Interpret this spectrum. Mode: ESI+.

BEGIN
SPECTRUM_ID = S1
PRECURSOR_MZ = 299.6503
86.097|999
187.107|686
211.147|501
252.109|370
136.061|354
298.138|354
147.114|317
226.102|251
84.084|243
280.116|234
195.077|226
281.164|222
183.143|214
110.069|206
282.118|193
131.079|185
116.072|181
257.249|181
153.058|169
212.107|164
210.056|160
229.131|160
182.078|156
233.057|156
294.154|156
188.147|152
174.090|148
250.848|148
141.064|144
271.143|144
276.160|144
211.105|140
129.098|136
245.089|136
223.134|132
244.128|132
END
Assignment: Fragments with one fitting formula: 86.097 C5H12N+. RT = 1.8 min

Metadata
Organism: Mus musculus
MS platform: maXis
Preparation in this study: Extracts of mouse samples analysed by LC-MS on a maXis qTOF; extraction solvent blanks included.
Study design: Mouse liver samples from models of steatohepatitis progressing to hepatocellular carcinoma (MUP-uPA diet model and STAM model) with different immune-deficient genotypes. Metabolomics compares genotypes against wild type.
Run details: genotype: Pigr knockout; model: STAM
Data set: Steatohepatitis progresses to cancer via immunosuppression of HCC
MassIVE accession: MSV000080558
